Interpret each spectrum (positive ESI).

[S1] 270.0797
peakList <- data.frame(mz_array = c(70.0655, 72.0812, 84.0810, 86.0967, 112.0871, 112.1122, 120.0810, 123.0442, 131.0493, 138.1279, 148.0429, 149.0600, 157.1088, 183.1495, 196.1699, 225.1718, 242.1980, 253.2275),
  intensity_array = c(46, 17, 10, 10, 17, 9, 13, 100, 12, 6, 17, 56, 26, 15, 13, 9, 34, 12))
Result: Low-mass fragments fit 123.0442 C7H7O2+, 120.0810 C8H10N+, 112.1122 C7H14N+, 86.0967 C5H12N+, 84.0810 C5H10N+, 72.0812 C4H10N+, 70.0655 C4H8N+. Ranked ion formulas (unconfirmed): C12H16NO4S+ (score 0.14, explains 66%). Elutes at 7.9 min.

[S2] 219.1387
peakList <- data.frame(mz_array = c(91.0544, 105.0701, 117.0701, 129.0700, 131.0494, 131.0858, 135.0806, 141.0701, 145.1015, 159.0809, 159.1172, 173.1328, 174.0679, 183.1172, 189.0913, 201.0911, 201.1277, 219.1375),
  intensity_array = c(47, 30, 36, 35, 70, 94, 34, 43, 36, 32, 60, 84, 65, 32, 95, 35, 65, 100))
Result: Neutral losses: H2O to 201.1277, 2 H2O to 183.1172, CH2O2 to 173.1328, C2H4O2 to 159.1172. Low-mass fragments fit 173.1328 C13H17+, 159.1172 C12H15+, 145.1015 C11H13+, 135.0806 C9H11O+, 131.0858 C10H11+, 129.0700 C10H9+, 117.0701 C9H9+, 105.0701 C8H9+, 91.0544 C7H7+. Elutes at 8.4 min.

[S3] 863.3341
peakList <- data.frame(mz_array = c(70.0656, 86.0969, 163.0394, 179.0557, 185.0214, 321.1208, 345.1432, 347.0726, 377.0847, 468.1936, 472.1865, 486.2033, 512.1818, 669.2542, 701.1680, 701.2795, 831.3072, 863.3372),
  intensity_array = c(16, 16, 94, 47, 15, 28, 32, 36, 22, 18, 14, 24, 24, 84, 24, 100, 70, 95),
  annotation = c("C4H8N+", "C5H12N+", "C9H7O3+", NA, "C9H6NaO3+", NA, "C16H22N2NaO5+", "C12H15N2O10+", NA, NA, NA, NA, NA, NA, NA, NA, "C40H48N4NaO14+ (CH4O lost)", "precursor"))
Result: Likely formula C41H52N4O15 ([M+Na]+, ion C41H52N4NaO15+). Class: Tetrapyrroles and derivatives. Confidence 0.88. Elutes at 8.6 min.
Candidates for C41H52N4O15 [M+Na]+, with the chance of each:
COC(=O)C1C(=O)c2c([nH]c(Cc3[nH]c(C=O)c(C)c3CCOC3OC(CO)C(O)C(O)C3O)c2C)C1c1[nH]c(CC2NC(=O)C(C(O)CO)=C2C)c(C)c1CCC(=O)O (0.20)
COC(=O)C1C(=O)c2c([nH]c(Cc3[nH]c(C=O)c(C)c3CCO)c2C)C1c1[nH]c(CC2NC(=O)C(C(O)CO)=C2C)c(C)c1CCC(=O)OC1OC(CO)C(O)C(O)C1O (in silico) (0.06)
other (0.74)

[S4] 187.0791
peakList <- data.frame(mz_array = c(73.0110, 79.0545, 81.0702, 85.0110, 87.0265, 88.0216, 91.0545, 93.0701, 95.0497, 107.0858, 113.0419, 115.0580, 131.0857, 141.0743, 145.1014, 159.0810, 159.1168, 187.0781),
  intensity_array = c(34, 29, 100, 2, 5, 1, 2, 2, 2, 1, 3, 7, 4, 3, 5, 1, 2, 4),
  annotation = c("C3H5S+", "C6H7+", "C6H9+", NA, "C4H7S+", NA, NA, NA, NA, NA, NA, "C6H11S+ (C3H4O2 lost)", NA, NA, NA, NA, NA, "precursor"))
Result: Ion formula probably C9H15O2S+. Confidence 0.69. Elutes at 8.8 min.

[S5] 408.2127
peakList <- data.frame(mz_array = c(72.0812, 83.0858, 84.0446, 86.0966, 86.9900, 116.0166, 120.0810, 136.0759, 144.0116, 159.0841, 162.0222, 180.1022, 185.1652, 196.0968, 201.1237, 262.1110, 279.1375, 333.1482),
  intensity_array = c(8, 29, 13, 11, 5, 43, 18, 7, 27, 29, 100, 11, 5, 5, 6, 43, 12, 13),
  annotation = c("C4H10N+", "C6H11+", "C4H6NO+", "C5H12N+", NA, NA, "C8H10N+", "C8H10NO+", NA, NA, NA, "C10H14NO2+", "C10H21N2O+", "C10H14NO3+", "C9H17N2O3+", "C17H14N2O+•", "C19H19O2+", NA))
Result: Likely formula C20H29N3O6 ([M+H]+, ion C20H30N3O6+). This scan alone may not settle the call. Confidence 0.76. Elutes at 8.3 min.
Candidates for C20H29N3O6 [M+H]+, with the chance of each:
Glu-Leu-Phe, CC(C)CC(NC(=O)C(N)CCC(=O)O)C(=O)NC(Cc1ccccc1)C(=O)O (0.26)
Glu-Ile-Phe, CCC(C)C(NC(=O)C(N)CCC(=O)O)C(=O)NC(Cc1ccccc1)C(=O)O (0.20)
other (0.54)

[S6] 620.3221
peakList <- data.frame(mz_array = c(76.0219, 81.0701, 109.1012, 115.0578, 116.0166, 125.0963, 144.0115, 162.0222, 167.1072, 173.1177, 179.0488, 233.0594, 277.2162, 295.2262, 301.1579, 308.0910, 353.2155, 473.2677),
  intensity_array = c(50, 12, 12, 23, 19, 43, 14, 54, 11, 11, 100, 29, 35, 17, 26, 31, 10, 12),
  annotation = c("C2H6NS+", "C6H9+", "C8H13+", "C6H11S+", "C4H6NOS+", "C8H13O+", "C5H6NO2S+", "C5H8NO3S+", "C10H15O2+", "C9H17O3+", NA, NA, "C18H29O2+", NA, NA, NA, "C20H33O3S+", NA))
Result: Likely formula C28H49N3O10S ([M+H]+, ion C28H50N3O10S+). Class: Carboxylic acids and derivatives. Confidence 0.79. Elutes at 9.9 min.
Candidates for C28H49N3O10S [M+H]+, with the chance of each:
CCCCCC(O)C(CC(=O)CCCCCCCCC(=O)O)SCC(NC(=O)CCC(N)C(=O)O)C(=O)NCC(=O)O (in silico) (0.11)
CCCCCCC(=O)CC(SCC(NC(=O)CCC(N)C(=O)O)C(=O)NCC(=O)O)C(O)CCCCCCCC(=O)O (in silico) (0.03)
other (0.86)

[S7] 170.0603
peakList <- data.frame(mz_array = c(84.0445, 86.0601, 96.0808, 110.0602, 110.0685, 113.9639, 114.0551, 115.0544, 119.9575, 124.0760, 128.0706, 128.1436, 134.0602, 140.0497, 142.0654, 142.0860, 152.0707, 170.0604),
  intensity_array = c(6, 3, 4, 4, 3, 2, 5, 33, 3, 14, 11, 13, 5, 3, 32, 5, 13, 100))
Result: The ion is C11H8NO+. Elutes at 10.2 min.

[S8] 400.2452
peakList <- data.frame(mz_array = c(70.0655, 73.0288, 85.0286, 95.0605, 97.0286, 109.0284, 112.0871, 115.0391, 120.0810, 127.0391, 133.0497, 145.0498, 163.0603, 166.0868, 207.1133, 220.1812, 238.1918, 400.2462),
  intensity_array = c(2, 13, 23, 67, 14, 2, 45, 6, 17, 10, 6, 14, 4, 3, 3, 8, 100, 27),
  annotation = c(NA, "C3H5O2+", "C4H5O2+", "C5H7N2+", "C5H5O2+", NA, "C5H10N3+", "C5H7O3+", "C8H10N+", "C6H7O3+", "C5H9O4+", "C6H9O4+", "C6H11O5+", NA, NA, "C13H22N3+", "C13H24N3O+", "precursor"))
Result: Likely formula C19H33N3O6 ([M+H]+, ion C19H34N3O6+). Confidence 0.88. Elutes at 8.2 min.
Candidates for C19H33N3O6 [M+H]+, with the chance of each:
CCCCCCCC(=O)NCCc1cncn1C1OC(CO)C(O)C(O)C1O (in silico) (0.18)
other (0.82)

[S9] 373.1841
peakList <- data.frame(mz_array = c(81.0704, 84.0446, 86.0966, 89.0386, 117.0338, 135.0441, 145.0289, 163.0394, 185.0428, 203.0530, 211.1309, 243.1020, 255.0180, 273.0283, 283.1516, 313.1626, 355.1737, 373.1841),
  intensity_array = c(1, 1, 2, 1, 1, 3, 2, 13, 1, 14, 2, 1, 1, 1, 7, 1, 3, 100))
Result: Neutral losses: H2O to 355.1737, C6H10O5 to 211.1309. Low-mass fragments fit 89.0386 C7H5+, 86.0966 C5H12N+, 84.0446 C4H6NO+, 81.0704 C6H9+. Elutes at 9.0 min.

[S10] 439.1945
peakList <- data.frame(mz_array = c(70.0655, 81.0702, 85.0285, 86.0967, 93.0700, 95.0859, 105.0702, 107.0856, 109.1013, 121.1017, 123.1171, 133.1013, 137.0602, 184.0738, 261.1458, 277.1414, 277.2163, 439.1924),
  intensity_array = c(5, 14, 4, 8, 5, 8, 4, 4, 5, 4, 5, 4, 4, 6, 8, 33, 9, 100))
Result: Neutral losses: C6H10O5 to 277.1414. Low-mass fragments fit 133.1013 C10H13+, 123.1171 C9H15+, 121.1017 C9H13+, 109.1013 C8H13+, 107.0856 C8H11+, 105.0702 C8H9+, 95.0859 C7H11+, 93.0700 C7H9+, 86.0967 C5H12N+, 85.0285 C4H5O2+, 81.0702 C6H9+, 70.0655 C4H8N+. Elutes at 8.9 min.

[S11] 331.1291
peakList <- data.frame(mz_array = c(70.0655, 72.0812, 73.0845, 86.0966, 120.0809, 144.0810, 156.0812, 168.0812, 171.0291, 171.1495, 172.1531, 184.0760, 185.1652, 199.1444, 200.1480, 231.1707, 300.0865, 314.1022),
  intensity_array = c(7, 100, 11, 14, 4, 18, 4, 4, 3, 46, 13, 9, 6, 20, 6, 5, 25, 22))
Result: Neutral losses: NH3 to 314.1022, CH5N to 300.0865. Ranked ion formulas (unconfirmed): C17H19N2O5+ (score 0.88, explains 73%). Top candidate: [M+H]+ of C17H18N2O5. Under C17H19N2O5+: assigned ions: 314.1022 C17H16NO5+, 300.0865 C16H14NO5+, 184.0760 C12H10NO+, 144.0810 C10H10N+, 86.0966 C5H12N+, 72.0812 C4H10N+, 70.0655 C4H8N+. Elutes at 7.9 min.

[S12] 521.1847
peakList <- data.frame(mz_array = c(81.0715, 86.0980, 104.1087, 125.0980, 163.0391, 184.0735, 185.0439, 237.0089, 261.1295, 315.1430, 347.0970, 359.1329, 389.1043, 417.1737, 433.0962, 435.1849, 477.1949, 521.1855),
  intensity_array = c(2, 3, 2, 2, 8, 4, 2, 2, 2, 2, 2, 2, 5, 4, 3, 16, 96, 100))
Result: Neutral losses: CO2 to 477.1949, C3H2O3 to 435.1849. Elutes at 9.2 min.

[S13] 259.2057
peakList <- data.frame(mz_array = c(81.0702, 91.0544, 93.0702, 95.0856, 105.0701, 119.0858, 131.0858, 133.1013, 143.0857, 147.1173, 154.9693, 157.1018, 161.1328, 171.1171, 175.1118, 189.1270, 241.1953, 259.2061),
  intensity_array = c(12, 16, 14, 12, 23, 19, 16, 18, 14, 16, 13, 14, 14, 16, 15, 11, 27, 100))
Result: Neutral losses: H2O to 241.1953. Low-mass fragments fit 171.1171 C13H15+, 161.1328 C12H17+, 157.1018 C12H13+, 147.1173 C11H15+, 143.0857 C11H11+, 133.1013 C10H13+, 131.0858 C10H11+, 119.0858 C9H11+, 105.0701 C8H9+, 95.0856 C7H11+, 93.0702 C7H9+, 91.0544 C7H7+, 81.0702 C6H9+. Elutes at 13.5 min.

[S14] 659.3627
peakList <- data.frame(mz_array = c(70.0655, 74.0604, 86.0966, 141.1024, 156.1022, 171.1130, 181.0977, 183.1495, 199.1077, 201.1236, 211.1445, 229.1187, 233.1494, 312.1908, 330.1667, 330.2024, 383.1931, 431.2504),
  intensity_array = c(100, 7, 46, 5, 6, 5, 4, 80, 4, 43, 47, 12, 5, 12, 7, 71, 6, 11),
  annotation = c("C4H8N+", "C3H8NO+", "C5H12N+", "C7H13N2O+", "C8H14NO2+", "C8H15N2O2+", NA, "C10H19N2O+", "C9H15N2O3+", "C9H17N2O3+", "C11H19N2O2+", "C10H17N2O4+", "C10H21N2O4+", NA, "C14H24N3O6+", "C15H28N3O5+", NA, NA))
Result: Ion formula probably C29H51N6O11+. This spectrum alone may not be enough to confirm it. Confidence 0.70. Elutes at 8.1 min.

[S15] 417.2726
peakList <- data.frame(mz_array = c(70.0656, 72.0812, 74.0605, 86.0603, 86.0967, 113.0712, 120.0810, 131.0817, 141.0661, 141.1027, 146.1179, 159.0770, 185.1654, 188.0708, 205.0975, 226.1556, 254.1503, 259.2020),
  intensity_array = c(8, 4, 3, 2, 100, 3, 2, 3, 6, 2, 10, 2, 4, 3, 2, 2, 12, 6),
  annotation = c("C4H8N+", "C4H10N+", NA, NA, "C5H12N+", NA, NA, NA, "C6H9N2O2+", NA, "C7H16NO2+", NA, "C10H21N2O+", NA, NA, NA, "C12H20N3O3+", "C13H27N2O3+"))
Result: Ion formula probably C19H37N4O6+. This spectrum alone may not be enough to confirm it. Confidence 0.56. Elutes at 8.3 min.

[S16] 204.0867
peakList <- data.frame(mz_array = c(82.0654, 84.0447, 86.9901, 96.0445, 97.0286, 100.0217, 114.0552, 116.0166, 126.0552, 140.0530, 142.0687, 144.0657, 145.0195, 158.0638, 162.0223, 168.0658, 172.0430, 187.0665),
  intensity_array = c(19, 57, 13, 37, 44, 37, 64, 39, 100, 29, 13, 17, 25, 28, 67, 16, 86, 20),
  annotation = c("C5H8N+", "C4H6NO+", NA, "C5H6NO+", "C5H5O2+", NA, "C5H8NO2+ (C3H6O3 lost)", NA, "C6H8NO2+ (C2H6O3 lost)", NA, NA, "C6H10NO3+ (C2H4O2 lost)", NA, NA, NA, "C8H10NO3+ (2 H2O lost)", NA, NA))
Result: The ion is C8H14NO5+. This scan alone may not settle the call. Confidence 0.96. Elutes at 13.1 min.
Candidates, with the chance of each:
CC1=NC2C(O1)OC(CO)C(O)C2O as [M+H]+ (0.08)
C=C(O)NC1C(O)OC(CO)C(O)C1O as [M+H-H2O]+ (0.04)
other (0.88)

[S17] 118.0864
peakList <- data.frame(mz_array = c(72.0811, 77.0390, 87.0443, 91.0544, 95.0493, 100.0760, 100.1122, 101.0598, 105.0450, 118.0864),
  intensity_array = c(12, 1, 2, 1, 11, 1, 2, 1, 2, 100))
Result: The ion is C5H12NO2+. Elutes at 13.5 min.

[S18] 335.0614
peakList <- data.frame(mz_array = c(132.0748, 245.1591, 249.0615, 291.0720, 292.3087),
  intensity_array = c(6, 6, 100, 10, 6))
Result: Neutral losses: CO2 to 291.0720, C3H2O3 to 249.0615. Elutes at 15.3 min.

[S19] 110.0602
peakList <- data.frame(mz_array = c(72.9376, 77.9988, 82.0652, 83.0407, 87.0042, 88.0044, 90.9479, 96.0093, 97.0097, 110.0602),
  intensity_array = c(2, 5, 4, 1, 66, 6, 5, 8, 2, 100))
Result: Ion formula probably C6H8NO+. Elutes at 14.4 min.

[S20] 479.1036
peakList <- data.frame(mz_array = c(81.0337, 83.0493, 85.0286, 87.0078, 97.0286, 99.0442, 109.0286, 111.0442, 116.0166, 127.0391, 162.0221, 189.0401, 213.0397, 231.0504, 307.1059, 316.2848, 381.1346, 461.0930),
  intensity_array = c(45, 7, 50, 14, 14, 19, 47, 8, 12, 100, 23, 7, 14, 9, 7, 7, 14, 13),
  annotation = c("C5H5O+", "C5H7O+", "C4H5O2+", "C3H3O3+", "C5H5O2+", "C5H7O2+", "C6H5O2+", "C6H7O2+", NA, "C6H7O3+", NA, "C7H9O6+", "C9H9O6+", "C9H11O7+", NA, NA, NA, "C18H21O14+ (H2O lost)"))
Result: Likely formula C18H22O15 ([M+H]+, ion C18H23O15+). Confidence 0.72. Elutes at 9.4 min.

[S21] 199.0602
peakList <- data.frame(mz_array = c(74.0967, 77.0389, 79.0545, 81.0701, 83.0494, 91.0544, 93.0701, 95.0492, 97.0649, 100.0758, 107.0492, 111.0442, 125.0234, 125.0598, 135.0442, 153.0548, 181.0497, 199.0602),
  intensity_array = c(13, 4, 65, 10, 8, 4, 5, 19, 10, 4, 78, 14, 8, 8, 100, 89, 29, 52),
  annotation = c(NA, "C6H5+", "C6H7+", "C6H9+", "C5H7O+", "C7H7+", "C7H9+", "C6H7O+", "C6H9O+", NA, "C7H7O+ (C2H4O4 lost)", "C6H7O2+ (C3H4O3 lost)", "C6H5O3+ (C3H6O2 lost)", "C7H9O2+ (C2H2O3 lost)", "C8H7O2+ (CH2O2 + H2O lost)", "C8H9O3+ (CH2O2 lost)", "C9H9O4+ (H2O lost)", "precursor"))
Result: Likely formula C9H10O5 ([M+H]+, ion C9H11O5+). Confidence 0.74. Elutes at 11.9 min.
Candidates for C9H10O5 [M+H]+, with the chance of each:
Salvianic acid A, O=C(O)C(O)Cc1ccc(O)c(O)c1 (0.06)
O=C1OC2OC3OC(O)C4CC1C2C34 (0.06)
other (0.88)

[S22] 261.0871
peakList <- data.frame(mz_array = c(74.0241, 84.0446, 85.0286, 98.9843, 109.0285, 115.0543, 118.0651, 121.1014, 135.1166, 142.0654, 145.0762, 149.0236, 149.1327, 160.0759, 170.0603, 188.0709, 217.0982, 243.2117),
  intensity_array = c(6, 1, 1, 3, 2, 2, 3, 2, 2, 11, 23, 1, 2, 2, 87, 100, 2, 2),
  annotation = c("C2H4NO2+", NA, NA, NA, NA, NA, NA, NA, NA, "C10H8N+", "C9H9N2+", NA, NA, NA, "C11H8NO+ (C2H5NO3 lost)", "C11H10NO2+ (C2H3NO2 lost)", NA, NA))
Result: Likely O=C(O)C1Cc2c([nH]c3ccccc23)C(C(=O)O)N1 (C13H12N2O4, [M+H]+). Confidence 0.73. Elutes at 15.6 min.
Candidates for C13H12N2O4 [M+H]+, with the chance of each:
O=C(O)C1Cc2c([nH]c3ccccc23)C(C(=O)O)N1 (0.73)
other (0.27)

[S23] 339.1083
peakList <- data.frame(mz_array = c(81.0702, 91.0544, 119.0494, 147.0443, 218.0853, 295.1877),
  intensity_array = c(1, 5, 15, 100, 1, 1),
  annotation = c(NA, "C7H7+", "C8H7O+", "C9H7O2+", NA, NA))
Result: Tentatively O=C(C=Cc1ccc(O)cc1)OC1CC(O)(C(=O)O)CC(O)C1O (C16H18O8, [M+H]+). Confidence 0.50. Elutes at 9.1 min.
Candidates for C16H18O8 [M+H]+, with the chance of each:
O=C(C=Cc1ccc(O)cc1)OC1CC(O)(C(=O)O)CC(O)C1O (0.50)
4-P-Coumaroylquinic acid, O=C(C=Cc1ccc(O)cc1)OC1C(O)CC(O)(C(=O)O)CC1O (0.12)
other (0.38)

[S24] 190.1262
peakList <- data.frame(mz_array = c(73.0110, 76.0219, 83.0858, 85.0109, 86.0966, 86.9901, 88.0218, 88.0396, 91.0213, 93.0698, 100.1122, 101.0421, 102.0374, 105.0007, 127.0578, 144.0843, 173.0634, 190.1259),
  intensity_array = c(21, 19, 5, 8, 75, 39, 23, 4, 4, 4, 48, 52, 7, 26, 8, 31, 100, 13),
  annotation = c("C3H5S+", "C2H6NS+", "C6H11+", "C4H5S+", "C5H12N+", "C3H3OS+", "C3H6NS+", NA, NA, NA, "C6H14N+ (C3H6OS lost)", "C5H9S+ (C4H11NO lost)", "C4H8NS+ (C5H12O lost)", NA, "C7H11S+ (C2H9NO lost)", "C7H14NS+ (C2H6O lost)", NA, "precursor"))
Result: Likely formula C9H19NOS ([M+H]+, ion C9H20NOS+). Confidence 0.73. Elutes at 8.2 min.

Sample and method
Organism: Solanum lycopersicum
MS platform: Q Exactive
Sample metadata: extract: methanol-water (1:1); method: Scherzo column, positive ESI, Q Exactive; material: Skin
Project: Tomato Endophyte Positive Mode
Tags: Tomato, Endophyte
